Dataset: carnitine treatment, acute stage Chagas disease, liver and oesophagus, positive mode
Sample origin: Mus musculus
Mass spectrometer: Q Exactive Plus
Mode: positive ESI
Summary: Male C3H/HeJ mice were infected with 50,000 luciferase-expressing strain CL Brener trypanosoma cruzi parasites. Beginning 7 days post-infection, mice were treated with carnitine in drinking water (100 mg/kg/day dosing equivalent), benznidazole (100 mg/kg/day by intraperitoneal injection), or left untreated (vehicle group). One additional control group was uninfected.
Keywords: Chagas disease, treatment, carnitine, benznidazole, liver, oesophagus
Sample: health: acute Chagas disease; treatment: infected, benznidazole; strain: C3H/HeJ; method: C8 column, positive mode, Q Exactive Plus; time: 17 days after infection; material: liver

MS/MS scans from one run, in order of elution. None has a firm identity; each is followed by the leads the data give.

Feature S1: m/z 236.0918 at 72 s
[236.0897, 0.29] [C12H14NO4+ precursor] [216.1220, 0.19] [213.9409, 0.24] [213.9220, 0.39] [211.9408, 0.52] [193.9298, 1.00] [192.0657, 0.33] [C10H10NO3+] [188.9244, 0.58]
[183.9121, 0.20] [172.9530, 0.45] [170.9137, 0.43] [166.0859, 0.20] [C9H12NO2+] [154.9418, 0.28] [146.0599, 0.18] [C9H8NO+] [121.1011, 0.23] [C9H13+] [120.0808, 0.44] [C8H10N+]
[113.9638, 0.34] [109.1014, 0.19] [107.0859, 0.21] [C8H11+] [105.0701, 0.27] [C8H9+] [95.0859, 0.31] [C7H11+] [93.0702, 0.29] [C7H9+] [91.0546, 0.28] [C7H7+] [86.0968, 0.28]
[84.0812, 0.36] [C5H10N+] [81.0704, 0.38] [C6H9+] [81.0339, 0.27] [C5H5O+] [79.0547, 0.31] [C6H7+] [72.0813, 0.23] [C4H10N+] [70.0657, 0.42] [C4H8N+] [69.0704, 0.25] [C5H9+] [67.0548, 0.28] [C5H7+]
[57.0705, 0.24] [C4H9+] [56.9654, 0.23] [55.9350, 0.26] [55.0549, 0.20] [C4H7+]
ID: Tentative composition C12H14NO4+. Another ion of the same compound would help confirm this.

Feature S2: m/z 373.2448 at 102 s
[373.2421, 0.45] [C17H33N4O5+ precursor] [371.3590, 0.32] [355.2617, 0.14] [147.1138, 0.22] [C6H15N2O2+] [136.0755, 0.05] [C8H10NO+] [136.0620, 0.06] [135.1164, 0.05] [C10H15+] [133.1009, 0.05] [C10H13+]
[130.0860, 0.20] [C6H12NO2+] [130.0501, 0.06] [C5H8NO3+] [129.1026, 0.34] [C6H13N2O+] [127.0856, 0.05] [116.0706, 0.07] [C5H10NO2+] [112.0505, 0.05] [C4H6N3O+] [109.1008, 0.07] [C8H13+] [105.0699, 0.06] [C8H9+]
[102.0556, 0.05] [C4H8NO2+] [97.0291, 0.05] [C5H5O2+] [96.0894, 0.04] [95.0858, 0.18] [C7H11+] [93.0705, 0.05] [C7H9+] [86.0969, 1.00] [C5H12N+] [84.0812, 0.63] [C5H10N+] [84.0448, 0.27] [C4H6NO+]
[83.0860, 0.06] [C6H11+] [81.0704, 0.27] [C6H9+] [79.0547, 0.05] [C6H7+] [72.0814, 0.35] [C4H10N+] [71.0861, 0.07] [C5H11+] [70.0656, 0.85] [C4H8N+] [69.0705, 0.17] [C5H9+] [67.0548, 0.06] [C5H7+]
[57.0704, 0.06] [C4H9+] [57.0343, 0.05] [C3H5O+] [56.0503, 0.07] [C3H6N+] [55.0550, 0.07] [C4H7+]
ID: Likely formula C17H32N4O5 ([M+H]+, ion C17H33N4O5+). Class: Polypeptides.

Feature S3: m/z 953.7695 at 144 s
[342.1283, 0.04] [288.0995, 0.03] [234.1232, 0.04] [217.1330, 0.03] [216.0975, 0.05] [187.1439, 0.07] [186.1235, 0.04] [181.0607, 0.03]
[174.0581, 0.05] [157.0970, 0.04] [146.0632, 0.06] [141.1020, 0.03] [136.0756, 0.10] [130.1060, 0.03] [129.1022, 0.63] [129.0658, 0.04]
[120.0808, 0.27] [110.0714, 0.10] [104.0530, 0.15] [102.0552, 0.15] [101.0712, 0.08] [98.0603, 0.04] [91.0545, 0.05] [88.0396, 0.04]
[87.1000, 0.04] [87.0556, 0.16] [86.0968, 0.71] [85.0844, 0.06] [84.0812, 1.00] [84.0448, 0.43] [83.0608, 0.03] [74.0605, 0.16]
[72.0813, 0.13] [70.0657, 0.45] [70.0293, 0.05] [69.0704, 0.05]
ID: By mass alone: 120.0808 C8H10N+, 110.0714 C5H8N3+, 102.0552 C4H8NO2+, 101.0712 C4H9N2O+, 87.0556 C3H7N2O+, 86.0968 C5H12N+, 84.0812 C5H10N+, 84.0448 C4H6NO+, 74.0605 C3H8NO+, 72.0813 C4H10N+, 70.0657 C4H8N+, 69.0704 C5H9+. Commonly read as 120.0808 (phenylalanine immonium), 86.0968 (leucine or isoleucine immonium), 84.0812 (lysine or pipecolate immonium), though other structures fit.

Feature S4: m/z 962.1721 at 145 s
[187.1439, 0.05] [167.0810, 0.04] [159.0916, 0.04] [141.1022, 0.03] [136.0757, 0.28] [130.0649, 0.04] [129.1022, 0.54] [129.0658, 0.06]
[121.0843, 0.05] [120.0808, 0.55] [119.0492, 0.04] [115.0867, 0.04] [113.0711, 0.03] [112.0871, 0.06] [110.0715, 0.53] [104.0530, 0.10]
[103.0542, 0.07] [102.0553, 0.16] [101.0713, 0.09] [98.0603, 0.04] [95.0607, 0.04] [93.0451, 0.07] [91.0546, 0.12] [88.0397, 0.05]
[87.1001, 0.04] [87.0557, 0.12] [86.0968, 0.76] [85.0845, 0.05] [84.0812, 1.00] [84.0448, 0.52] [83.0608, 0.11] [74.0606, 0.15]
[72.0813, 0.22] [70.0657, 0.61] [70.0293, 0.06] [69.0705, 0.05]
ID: By mass alone: 129.0658 C5H9N2O2+, 120.0808 C8H10N+, 112.0871 C5H10N3+, 110.0715 C5H8N3+, 103.0542 C8H7+, 102.0553 C4H8NO2+, 101.0713 C4H9N2O+, 93.0451 C5H5N2+, 91.0546 C7H7+, 88.0397 C3H6NO2+, 87.0557 C3H7N2O+, 86.0968 C5H12N+, 84.0812 C5H10N+, 84.0448 C4H6NO+, 83.0608 C4H7N2+, 74.0606 C3H8NO+, 72.0813 C4H10N+, 70.0657 C4H8N+, 70.0293 C3H4NO+, 69.0705 C5H9+. Commonly read as 120.0808 (phenylalanine immonium), 110.0715 (histidine immonium), 86.0968 (leucine or isoleucine immonium), though other structures fit.

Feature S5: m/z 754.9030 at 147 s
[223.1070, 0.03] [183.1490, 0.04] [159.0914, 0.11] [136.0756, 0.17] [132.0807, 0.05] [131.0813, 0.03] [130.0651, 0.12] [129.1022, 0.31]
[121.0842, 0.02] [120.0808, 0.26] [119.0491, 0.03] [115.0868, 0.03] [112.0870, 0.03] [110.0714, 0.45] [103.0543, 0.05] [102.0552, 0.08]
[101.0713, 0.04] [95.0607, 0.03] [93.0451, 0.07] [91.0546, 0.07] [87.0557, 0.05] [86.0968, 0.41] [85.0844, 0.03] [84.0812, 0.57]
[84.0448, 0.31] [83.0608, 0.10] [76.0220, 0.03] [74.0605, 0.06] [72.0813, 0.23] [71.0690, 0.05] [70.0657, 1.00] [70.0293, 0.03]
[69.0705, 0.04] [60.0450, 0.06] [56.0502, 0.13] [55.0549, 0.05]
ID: By mass alone: 159.0914 C10H11N2+, 130.0651 C9H8N+, 120.0808 C8H10N+, 110.0714 C5H8N3+, 102.0552 C4H8NO2+, 93.0451 C5H5N2+, 91.0546 C7H7+, 87.0557 C3H7N2O+, 86.0968 C5H12N+, 84.0812 C5H10N+, 84.0448 C4H6NO+, 83.0608 C4H7N2+, 74.0605 C3H8NO+, 72.0813 C4H10N+, 70.0657 C4H8N+, 60.0450 C2H6NO+, 56.0502 C3H6N+, 55.0549 C4H7+. Commonly read as 120.0808 (phenylalanine immonium), 110.0714 (histidine immonium), 86.0968 (leucine or isoleucine immonium), though other structures fit.

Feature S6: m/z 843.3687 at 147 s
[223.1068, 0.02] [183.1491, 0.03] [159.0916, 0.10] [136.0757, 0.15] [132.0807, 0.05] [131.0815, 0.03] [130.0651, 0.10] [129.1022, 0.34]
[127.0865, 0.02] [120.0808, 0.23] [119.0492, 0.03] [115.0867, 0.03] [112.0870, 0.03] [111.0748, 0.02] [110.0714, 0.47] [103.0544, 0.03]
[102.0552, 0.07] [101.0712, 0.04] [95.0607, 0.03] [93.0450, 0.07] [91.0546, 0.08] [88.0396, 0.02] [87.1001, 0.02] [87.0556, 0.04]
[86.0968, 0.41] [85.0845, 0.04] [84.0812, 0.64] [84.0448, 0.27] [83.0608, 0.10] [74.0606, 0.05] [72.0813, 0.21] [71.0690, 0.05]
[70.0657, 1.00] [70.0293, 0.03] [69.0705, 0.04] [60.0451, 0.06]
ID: By mass alone: 159.0916 C10H11N2+, 132.0807 C9H10N+, 130.0651 C9H8N+, 120.0808 C8H10N+, 110.0714 C5H8N3+, 102.0552 C4H8NO2+, 93.0450 C5H5N2+, 91.0546 C7H7+, 86.0968 C5H12N+, 84.0812 C5H10N+, 84.0448 C4H6NO+, 83.0608 C4H7N2+, 74.0606 C3H8NO+, 72.0813 C4H10N+, 70.0657 C4H8N+, 60.0451 C2H6NO+. Commonly read as 120.0808 (phenylalanine immonium), 110.0714 (histidine immonium), 86.0968 (leucine or isoleucine immonium), though other structures fit.

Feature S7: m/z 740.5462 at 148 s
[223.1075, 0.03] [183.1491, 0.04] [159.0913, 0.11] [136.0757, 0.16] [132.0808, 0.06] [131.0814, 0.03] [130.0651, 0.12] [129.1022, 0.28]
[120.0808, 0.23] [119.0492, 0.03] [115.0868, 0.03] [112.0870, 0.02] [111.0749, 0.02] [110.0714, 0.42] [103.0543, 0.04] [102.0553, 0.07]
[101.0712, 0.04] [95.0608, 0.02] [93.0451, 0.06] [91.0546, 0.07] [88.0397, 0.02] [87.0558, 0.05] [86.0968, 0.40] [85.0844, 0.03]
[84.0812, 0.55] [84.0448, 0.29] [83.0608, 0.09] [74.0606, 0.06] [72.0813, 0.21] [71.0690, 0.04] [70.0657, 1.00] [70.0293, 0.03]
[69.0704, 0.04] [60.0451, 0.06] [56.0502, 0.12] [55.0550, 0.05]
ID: By mass alone: 159.0913 C10H11N2+, 132.0808 C9H10N+, 130.0651 C9H8N+, 120.0808 C8H10N+, 110.0714 C5H8N3+, 102.0553 C4H8NO2+, 93.0451 C5H5N2+, 91.0546 C7H7+, 86.0968 C5H12N+, 84.0812 C5H10N+, 84.0448 C4H6NO+, 83.0608 C4H7N2+, 74.0606 C3H8NO+, 72.0813 C4H10N+, 70.0657 C4H8N+, 60.0451 C2H6NO+, 56.0502 C3H6N+. Commonly read as 120.0808 (phenylalanine immonium), 110.0714 (histidine immonium), 86.0968 (leucine or isoleucine immonium), though other structures fit.

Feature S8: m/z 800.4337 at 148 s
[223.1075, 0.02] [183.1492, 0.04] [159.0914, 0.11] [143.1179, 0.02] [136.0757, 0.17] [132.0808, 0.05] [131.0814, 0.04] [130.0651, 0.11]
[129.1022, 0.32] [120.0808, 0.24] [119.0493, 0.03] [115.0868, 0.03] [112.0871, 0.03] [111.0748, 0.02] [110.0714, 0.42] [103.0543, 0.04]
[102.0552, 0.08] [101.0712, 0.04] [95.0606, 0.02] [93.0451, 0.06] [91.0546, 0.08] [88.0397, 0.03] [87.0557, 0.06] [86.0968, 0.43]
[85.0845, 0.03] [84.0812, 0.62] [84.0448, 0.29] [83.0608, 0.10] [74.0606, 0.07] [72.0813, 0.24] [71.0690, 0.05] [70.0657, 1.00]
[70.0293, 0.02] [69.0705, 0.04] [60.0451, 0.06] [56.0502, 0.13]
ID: By mass alone: 159.0914 C10H11N2+, 132.0808 C9H10N+, 130.0651 C9H8N+, 120.0808 C8H10N+, 110.0714 C5H8N3+, 102.0552 C4H8NO2+, 93.0451 C5H5N2+, 91.0546 C7H7+, 87.0557 C3H7N2O+, 86.0968 C5H12N+, 84.0812 C5H10N+, 84.0448 C4H6NO+, 83.0608 C4H7N2+, 74.0606 C3H8NO+, 72.0813 C4H10N+, 70.0657 C4H8N+, 60.0451 C2H6NO+, 56.0502 C3H6N+. Commonly read as 120.0808 (phenylalanine immonium), 110.0714 (histidine immonium), 86.0968 (leucine or isoleucine immonium), though other structures fit.

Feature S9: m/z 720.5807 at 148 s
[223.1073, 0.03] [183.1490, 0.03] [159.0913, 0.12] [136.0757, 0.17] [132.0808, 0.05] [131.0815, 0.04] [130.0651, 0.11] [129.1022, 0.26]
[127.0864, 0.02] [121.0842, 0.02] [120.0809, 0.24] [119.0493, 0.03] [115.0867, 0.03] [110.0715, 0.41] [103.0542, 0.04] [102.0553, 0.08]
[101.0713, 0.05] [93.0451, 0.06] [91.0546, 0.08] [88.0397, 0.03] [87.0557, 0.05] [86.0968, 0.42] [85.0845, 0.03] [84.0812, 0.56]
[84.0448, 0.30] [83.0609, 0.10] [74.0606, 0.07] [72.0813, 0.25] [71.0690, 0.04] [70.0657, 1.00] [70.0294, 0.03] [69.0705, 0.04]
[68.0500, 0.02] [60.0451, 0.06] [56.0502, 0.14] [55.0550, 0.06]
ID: By mass alone: 159.0913 C10H11N2+, 132.0808 C9H10N+, 130.0651 C9H8N+, 120.0809 C8H10N+, 110.0715 C5H8N3+, 102.0553 C4H8NO2+, 93.0451 C5H5N2+, 91.0546 C7H7+, 86.0968 C5H12N+, 84.0812 C5H10N+, 84.0448 C4H6NO+, 83.0609 C4H7N2+, 74.0606 C3H8NO+, 72.0813 C4H10N+, 70.0657 C4H8N+, 60.0451 C2H6NO+, 56.0502 C3H6N+, 55.0550 C4H7+. Commonly read as 120.0809 (phenylalanine immonium), 110.0715 (histidine immonium), 86.0968 (leucine or isoleucine immonium), though other structures fit.

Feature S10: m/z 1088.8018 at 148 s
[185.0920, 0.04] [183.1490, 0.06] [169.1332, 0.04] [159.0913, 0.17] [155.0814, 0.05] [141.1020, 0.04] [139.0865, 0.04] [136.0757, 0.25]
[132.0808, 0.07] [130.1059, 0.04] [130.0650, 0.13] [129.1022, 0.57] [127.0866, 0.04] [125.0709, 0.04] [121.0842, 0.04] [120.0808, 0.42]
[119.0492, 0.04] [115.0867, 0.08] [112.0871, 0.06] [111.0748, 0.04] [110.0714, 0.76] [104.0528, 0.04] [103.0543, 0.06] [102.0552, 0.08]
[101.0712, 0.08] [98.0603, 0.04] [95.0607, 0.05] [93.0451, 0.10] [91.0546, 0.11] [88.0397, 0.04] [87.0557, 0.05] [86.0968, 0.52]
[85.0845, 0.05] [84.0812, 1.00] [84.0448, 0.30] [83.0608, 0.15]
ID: By mass alone: 159.0913 C10H11N2+, 132.0808 C9H10N+, 130.0650 C9H8N+, 120.0808 C8H10N+, 115.0867 C5H11N2O+, 112.0871 C5H10N3+, 110.0714 C5H8N3+, 103.0543 C8H7+, 102.0552 C4H8NO2+, 101.0712 C4H9N2O+, 95.0607 C5H7N2+, 93.0451 C5H5N2+, 91.0546 C7H7+, 87.0557 C3H7N2O+, 86.0968 C5H12N+, 84.0812 C5H10N+, 84.0448 C4H6NO+, 83.0608 C4H7N2+. Commonly read as 159.0913 (tryptophan immonium), 120.0808 (phenylalanine immonium), 110.0714 (histidine immonium), though other structures fit.

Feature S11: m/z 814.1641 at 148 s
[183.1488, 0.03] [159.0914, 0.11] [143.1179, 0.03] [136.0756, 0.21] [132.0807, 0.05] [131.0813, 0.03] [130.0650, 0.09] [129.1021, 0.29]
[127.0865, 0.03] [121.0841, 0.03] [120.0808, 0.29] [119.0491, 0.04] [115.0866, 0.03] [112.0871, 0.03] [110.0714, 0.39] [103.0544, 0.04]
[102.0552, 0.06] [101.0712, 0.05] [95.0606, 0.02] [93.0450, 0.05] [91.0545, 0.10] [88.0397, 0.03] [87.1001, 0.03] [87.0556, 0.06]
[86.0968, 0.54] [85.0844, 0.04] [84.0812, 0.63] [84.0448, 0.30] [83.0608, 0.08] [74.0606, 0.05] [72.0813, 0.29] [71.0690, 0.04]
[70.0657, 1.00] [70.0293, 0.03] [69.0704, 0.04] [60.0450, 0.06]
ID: By mass alone: 159.0914 C10H11N2+, 132.0807 C9H10N+, 130.0650 C9H8N+, 120.0808 C8H10N+, 110.0714 C5H8N3+, 102.0552 C4H8NO2+, 101.0712 C4H9N2O+, 93.0450 C5H5N2+, 91.0545 C7H7+, 87.0556 C3H7N2O+, 86.0968 C5H12N+, 84.0812 C5H10N+, 84.0448 C4H6NO+, 83.0608 C4H7N2+, 74.0606 C3H8NO+, 72.0813 C4H10N+, 70.0657 C4H8N+, 60.0450 C2H6NO+. Commonly read as 120.0808 (phenylalanine immonium), 110.0714 (histidine immonium), 86.0968 (leucine or isoleucine immonium), though other structures fit.

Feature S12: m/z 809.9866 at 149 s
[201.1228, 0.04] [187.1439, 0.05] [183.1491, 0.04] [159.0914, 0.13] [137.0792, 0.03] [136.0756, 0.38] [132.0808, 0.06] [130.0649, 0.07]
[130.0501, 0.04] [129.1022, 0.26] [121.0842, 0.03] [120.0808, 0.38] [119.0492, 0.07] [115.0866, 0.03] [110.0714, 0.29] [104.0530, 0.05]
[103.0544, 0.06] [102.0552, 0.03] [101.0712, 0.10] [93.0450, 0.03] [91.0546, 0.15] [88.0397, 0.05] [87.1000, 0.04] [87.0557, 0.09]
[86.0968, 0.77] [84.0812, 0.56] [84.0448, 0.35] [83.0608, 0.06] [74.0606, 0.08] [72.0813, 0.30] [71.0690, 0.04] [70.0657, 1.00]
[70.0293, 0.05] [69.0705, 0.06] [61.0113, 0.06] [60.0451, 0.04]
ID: By mass alone: 159.0914 C10H11N2+, 132.0808 C9H10N+, 130.0649 C9H8N+, 120.0808 C8H10N+, 110.0714 C5H8N3+, 103.0544 C8H7+, 101.0712 C4H9N2O+, 91.0546 C7H7+, 88.0397 C3H6NO2+, 87.0557 C3H7N2O+, 86.0968 C5H12N+, 84.0812 C5H10N+, 84.0448 C4H6NO+, 83.0608 C4H7N2+, 74.0606 C3H8NO+, 72.0813 C4H10N+, 70.0657 C4H8N+, 69.0705 C5H9+. Commonly read as 120.0808 (phenylalanine immonium), 110.0714 (histidine immonium), 91.0546 (benzyl or tropylium), though other structures fit.

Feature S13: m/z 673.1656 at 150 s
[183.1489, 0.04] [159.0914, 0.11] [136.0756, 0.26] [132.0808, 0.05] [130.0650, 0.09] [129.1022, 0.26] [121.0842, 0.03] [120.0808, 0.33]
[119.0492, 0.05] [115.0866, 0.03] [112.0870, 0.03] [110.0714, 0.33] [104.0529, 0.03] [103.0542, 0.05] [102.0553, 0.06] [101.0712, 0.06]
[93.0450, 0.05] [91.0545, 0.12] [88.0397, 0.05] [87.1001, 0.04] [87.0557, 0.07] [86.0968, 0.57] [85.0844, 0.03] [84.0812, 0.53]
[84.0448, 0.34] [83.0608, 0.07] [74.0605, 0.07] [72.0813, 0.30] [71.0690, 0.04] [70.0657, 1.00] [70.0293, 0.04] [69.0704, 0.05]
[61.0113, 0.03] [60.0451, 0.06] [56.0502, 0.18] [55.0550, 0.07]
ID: Ranked ion formulas (unconfirmed): C34H29N2O13+ (score 0.12, explains 94%). By mass alone: 159.0914 C10H11N2+, 130.0650 C9H8N+, 120.0808 C8H10N+, 110.0714 C5H8N3+, 103.0542 C8H7+, 102.0553 C4H8NO2+, 101.0712 C4H9N2O+, 91.0545 C7H7+, 87.0557 C3H7N2O+, 86.0968 C5H12N+, 84.0812 C5H10N+, 84.0448 C4H6NO+, 83.0608 C4H7N2+, 74.0605 C3H8NO+, 72.0813 C4H10N+, 70.0657 C4H8N+, 60.0451 C2H6NO+, 56.0502 C3H6N+, 55.0550 C4H7+. Commonly read as 120.0808 (phenylalanine immonium), 110.0714 (histidine immonium), 86.0968 (leucine or isoleucine immonium), though other structures fit.

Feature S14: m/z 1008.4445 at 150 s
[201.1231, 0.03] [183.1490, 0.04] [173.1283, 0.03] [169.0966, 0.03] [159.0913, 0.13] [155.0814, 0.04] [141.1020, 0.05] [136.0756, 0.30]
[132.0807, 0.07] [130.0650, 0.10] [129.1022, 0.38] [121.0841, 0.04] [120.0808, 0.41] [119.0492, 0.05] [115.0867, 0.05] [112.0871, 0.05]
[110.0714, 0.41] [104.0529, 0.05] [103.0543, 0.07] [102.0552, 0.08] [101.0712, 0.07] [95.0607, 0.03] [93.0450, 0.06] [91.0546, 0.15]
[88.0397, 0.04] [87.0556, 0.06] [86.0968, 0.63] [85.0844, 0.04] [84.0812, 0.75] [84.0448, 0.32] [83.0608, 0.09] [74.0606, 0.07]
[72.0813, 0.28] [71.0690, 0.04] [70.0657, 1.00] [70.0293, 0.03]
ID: By mass alone: 159.0913 C10H11N2+, 132.0807 C9H10N+, 130.0650 C9H8N+, 120.0808 C8H10N+, 115.0867 C5H11N2O+, 112.0871 C5H10N3+, 110.0714 C5H8N3+, 103.0543 C8H7+, 102.0552 C4H8NO2+, 101.0712 C4H9N2O+, 93.0450 C5H5N2+, 91.0546 C7H7+, 87.0556 C3H7N2O+, 86.0968 C5H12N+, 84.0812 C5H10N+, 84.0448 C4H6NO+, 83.0608 C4H7N2+, 74.0606 C3H8NO+, 72.0813 C4H10N+, 70.0657 C4H8N+. Commonly read as 120.0808 (phenylalanine immonium), 110.0714 (histidine immonium), 86.0968 (leucine or isoleucine immonium), though other structures fit.

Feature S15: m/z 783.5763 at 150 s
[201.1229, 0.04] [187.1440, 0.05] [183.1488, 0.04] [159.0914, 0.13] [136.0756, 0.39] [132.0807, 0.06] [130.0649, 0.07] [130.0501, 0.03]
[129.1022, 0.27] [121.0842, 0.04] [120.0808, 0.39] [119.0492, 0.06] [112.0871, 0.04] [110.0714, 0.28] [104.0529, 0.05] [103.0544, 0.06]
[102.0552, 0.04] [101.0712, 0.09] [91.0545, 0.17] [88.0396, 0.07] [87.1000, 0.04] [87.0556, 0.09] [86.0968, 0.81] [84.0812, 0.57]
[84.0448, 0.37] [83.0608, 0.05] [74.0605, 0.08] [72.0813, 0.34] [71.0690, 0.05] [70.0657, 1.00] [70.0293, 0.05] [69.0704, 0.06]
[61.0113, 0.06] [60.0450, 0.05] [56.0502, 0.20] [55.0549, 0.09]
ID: By mass alone: 159.0914 C10H11N2+, 132.0807 C9H10N+, 130.0649 C9H8N+, 120.0808 C8H10N+, 110.0714 C5H8N3+, 103.0544 C8H7+, 101.0712 C4H9N2O+, 91.0545 C7H7+, 88.0396 C3H6NO2+, 87.0556 C3H7N2O+, 86.0968 C5H12N+, 84.0812 C5H10N+, 84.0448 C4H6NO+, 83.0608 C4H7N2+, 74.0605 C3H8NO+, 72.0813 C4H10N+, 70.0657 C4H8N+, 69.0704 C5H9+, 60.0450 C2H6NO+, 56.0502 C3H6N+, 55.0549 C4H7+. Commonly read as 120.0808 (phenylalanine immonium), 110.0714 (histidine immonium), 91.0545 (benzyl or tropylium), though other structures fit.
